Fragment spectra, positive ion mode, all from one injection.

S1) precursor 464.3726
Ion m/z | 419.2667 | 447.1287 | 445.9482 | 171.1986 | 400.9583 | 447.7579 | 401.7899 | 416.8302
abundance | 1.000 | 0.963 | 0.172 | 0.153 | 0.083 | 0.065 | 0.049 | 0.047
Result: Best ion formula, uncertain: C28H50NO4+. A better scan would help confirm this. Some main peaks are unassigned, so the spectrum may be mixed. Retention 1.5 min.

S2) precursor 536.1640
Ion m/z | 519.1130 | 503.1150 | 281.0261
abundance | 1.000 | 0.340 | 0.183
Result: Reads as siloxane background ion. A better scan would help confirm this. Retention 1.6 min.

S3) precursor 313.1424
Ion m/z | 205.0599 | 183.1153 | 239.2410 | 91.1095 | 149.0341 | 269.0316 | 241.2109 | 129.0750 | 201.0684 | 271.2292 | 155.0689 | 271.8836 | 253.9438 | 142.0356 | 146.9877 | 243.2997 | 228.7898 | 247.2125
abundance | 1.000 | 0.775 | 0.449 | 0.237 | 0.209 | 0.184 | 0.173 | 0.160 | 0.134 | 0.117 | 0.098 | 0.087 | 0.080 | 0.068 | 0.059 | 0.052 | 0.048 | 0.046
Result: Best ion formula, uncertain: C19H21O4+. A better scan would help confirm this. Retention 1.8 min.

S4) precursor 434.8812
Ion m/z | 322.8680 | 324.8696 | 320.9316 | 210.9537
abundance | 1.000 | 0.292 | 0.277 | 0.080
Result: Reads as inorganic or metal-containing ion. Retention 1.9 min.

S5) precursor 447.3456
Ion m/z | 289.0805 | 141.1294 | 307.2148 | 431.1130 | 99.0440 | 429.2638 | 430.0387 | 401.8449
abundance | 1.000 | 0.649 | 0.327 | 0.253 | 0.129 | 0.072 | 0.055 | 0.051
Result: Best ion formula, uncertain: C28H47O4+. A better scan would help confirm this. Some main peaks are unassigned, so the spectrum may be mixed. Retention 1.3 min.

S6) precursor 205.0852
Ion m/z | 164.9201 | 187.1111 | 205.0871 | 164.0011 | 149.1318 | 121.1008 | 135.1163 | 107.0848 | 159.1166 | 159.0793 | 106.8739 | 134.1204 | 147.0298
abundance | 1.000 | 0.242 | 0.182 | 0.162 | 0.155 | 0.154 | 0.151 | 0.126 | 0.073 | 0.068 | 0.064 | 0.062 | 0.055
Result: Reads as inorganic or metal-containing ion. A better scan would help confirm this. Retention 1.5 min.

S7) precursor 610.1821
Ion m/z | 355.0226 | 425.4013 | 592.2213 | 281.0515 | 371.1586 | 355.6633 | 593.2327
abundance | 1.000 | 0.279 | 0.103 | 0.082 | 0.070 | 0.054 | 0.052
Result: Reads as siloxane background ion. A better scan would help confirm this. Retention 1.6 min.

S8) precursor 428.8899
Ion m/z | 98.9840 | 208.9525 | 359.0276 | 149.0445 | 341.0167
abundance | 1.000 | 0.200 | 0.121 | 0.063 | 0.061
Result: Likely Tris(1,3-dichloro-2-propyl) phosphate, O=P(OC(CCl)CCl)(OC(CCl)CCl)OC(CCl)CCl or a close isomer (C9H15Cl6O4P, [M+H]+). Retention 1.3 min.
Chance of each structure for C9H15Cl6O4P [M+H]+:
  Tris(1,3-dichloro-2-propyl) phosphate, O=P(OC(CCl)CCl)(OC(CCl)CCl)OC(CCl)CCl, p=0.40
  none of these, p=0.60

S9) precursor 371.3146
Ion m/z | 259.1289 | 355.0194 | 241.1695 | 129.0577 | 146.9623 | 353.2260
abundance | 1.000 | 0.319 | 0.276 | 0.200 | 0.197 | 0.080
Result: Ion formula C22H43O4+; adduct and structure open. A better scan would help confirm this. Some main peaks are unassigned, so the spectrum may be mixed. Retention 1.7 min.

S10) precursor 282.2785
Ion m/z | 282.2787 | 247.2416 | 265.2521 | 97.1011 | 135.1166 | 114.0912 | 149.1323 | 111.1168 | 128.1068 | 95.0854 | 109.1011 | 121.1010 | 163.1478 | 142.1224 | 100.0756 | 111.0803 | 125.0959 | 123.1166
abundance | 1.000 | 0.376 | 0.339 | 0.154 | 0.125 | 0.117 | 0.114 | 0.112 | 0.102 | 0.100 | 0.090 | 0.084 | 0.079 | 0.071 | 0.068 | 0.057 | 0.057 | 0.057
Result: Losses from the precursor: NH3 to 265.2521, H2O + NH3 to 247.2416. Fragment formulas: 265.2521 C18H33O+, 247.2416 C18H31+, 135.1166 C10H15+, 97.1011 C7H13+. Tentatively the lipid FA 18:1 amide (C18H35NO, [M+H]+). Retention 2.2 min.

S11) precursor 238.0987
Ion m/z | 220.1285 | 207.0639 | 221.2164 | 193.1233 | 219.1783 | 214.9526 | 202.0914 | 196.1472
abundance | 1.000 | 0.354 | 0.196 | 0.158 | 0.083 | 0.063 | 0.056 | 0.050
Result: Ion formula C13H17ClNO+; adduct and structure open. A better scan would help confirm this. Some main peaks are unassigned, so the spectrum may be mixed. Retention 1.8 min.

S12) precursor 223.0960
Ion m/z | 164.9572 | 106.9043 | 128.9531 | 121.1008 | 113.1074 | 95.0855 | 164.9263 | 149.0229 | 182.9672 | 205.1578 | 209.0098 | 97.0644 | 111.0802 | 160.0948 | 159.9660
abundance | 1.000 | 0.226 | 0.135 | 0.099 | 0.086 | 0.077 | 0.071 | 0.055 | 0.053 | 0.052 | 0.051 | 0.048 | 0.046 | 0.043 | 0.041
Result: Best ion formula, uncertain: C12H15O4+. Another ion of the same compound would help confirm this. Some main peaks are unassigned, so the spectrum may be mixed. Retention 2.1 min.

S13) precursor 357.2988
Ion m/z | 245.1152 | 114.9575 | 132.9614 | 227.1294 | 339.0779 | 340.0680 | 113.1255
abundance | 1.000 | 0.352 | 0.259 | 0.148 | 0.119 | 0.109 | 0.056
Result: Ion formula C21H41O4+; adduct and structure open. A better scan would help confirm this. Some main peaks are unassigned, so the spectrum may be mixed. Retention 1.3 min.

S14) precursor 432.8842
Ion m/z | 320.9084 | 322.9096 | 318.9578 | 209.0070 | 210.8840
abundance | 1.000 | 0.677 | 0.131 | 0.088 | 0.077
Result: Reads as inorganic or metal-containing ion. Retention 1.2 min.

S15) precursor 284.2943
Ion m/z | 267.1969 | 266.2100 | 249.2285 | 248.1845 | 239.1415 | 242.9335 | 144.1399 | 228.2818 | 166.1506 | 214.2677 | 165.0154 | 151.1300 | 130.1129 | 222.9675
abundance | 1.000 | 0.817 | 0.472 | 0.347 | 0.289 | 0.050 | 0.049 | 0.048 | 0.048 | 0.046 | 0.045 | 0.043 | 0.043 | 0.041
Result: Best ion formula, uncertain: C18H38NO+. Retention 2.2 min.

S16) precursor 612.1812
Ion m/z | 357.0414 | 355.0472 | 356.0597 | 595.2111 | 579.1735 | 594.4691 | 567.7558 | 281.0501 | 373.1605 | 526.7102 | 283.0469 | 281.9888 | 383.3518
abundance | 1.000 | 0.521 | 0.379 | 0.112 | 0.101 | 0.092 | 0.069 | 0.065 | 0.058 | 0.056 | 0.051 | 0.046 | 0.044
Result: Reads as siloxane background ion. A better scan would help confirm this. Retention 2.1 min.

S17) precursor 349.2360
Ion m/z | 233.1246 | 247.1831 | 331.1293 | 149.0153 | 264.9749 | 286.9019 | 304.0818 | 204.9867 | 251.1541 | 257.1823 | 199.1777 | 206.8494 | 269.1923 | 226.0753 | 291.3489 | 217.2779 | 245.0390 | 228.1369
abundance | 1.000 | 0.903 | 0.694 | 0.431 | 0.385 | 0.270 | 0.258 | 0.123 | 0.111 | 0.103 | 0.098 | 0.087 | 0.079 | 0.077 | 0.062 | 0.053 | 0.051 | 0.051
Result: Best ion formula, uncertain: C21H33O4+. A better scan would help confirm this. Some main peaks are unassigned, so the spectrum may be mixed. Retention 1.5 min.

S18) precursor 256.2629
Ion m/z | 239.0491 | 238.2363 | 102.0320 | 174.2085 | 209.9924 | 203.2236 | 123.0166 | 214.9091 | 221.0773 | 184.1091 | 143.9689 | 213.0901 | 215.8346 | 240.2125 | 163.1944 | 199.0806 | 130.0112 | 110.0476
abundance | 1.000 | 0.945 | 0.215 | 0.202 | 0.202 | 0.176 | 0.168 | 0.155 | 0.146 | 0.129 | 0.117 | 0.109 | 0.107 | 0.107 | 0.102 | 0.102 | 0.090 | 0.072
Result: Best ion formula, uncertain: C16H34NO+. A better scan would help confirm this. Retention 2.2 min.

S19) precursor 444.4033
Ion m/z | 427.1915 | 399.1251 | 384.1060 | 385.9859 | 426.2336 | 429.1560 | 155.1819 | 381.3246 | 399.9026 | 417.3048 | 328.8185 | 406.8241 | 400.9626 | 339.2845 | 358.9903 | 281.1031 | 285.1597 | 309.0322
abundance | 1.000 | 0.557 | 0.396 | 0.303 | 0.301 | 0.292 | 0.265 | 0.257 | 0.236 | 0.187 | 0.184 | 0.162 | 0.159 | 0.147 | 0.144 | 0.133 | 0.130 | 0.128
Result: Best ion formula, uncertain: C26H54NO4+. Some main peaks are unassigned, so the spectrum may be mixed. Retention 2.1 min.

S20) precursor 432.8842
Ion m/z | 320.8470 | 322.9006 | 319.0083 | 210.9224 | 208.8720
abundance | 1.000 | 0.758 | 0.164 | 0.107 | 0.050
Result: Reads as inorganic or metal-containing ion. A better scan would help confirm this. Retention 2.3 min.

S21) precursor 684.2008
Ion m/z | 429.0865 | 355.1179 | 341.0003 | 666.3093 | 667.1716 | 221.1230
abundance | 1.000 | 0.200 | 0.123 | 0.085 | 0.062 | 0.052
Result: Reads as siloxane background ion. A better scan would help confirm this. Retention 1.8 min.

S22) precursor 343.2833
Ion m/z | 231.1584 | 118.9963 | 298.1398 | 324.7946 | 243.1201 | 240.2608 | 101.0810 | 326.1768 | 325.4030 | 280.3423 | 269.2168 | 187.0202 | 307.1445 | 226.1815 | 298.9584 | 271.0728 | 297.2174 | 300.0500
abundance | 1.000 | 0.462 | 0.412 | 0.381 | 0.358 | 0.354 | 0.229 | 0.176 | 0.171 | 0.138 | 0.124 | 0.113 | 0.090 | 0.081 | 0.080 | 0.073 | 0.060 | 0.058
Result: Best ion formula, uncertain: C20H39O4+. Some main peaks are unassigned, so the spectrum may be mixed. Retention 1.9 min.

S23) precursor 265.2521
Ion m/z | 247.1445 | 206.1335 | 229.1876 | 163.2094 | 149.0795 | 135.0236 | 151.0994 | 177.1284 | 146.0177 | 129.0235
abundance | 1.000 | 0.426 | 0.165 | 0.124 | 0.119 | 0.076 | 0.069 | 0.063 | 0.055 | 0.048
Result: Best ion formula, uncertain: C18H33O+. A better scan would help confirm this. Some main peaks are unassigned, so the spectrum may be mixed. Retention 2.0 min.

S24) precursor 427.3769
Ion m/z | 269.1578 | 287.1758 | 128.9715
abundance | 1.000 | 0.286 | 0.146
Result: Ion formula C26H51O4+; adduct and structure open. A better scan would help confirm this. Some main peaks are unassigned, so the spectrum may be mixed. Retention 1.6 min.

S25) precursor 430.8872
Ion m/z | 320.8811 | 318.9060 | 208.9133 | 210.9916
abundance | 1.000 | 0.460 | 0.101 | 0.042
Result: Reads as inorganic or metal-containing ion. A better scan would help confirm this. Retention 2.3 min.

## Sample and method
Source: Mus musculus
Acquired on: LTQ Orbitrap Velos
Preparation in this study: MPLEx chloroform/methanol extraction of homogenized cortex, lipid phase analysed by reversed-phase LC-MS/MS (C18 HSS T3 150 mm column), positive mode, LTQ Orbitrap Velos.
Time: 6 days
Treatment: West Nile virus E218A mutant
Strain: C57BL/6J
Extract: MPLEx chloroform/methanol, lipid phase
Method: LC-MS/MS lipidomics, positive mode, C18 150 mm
Material: brain cortex
Dataset: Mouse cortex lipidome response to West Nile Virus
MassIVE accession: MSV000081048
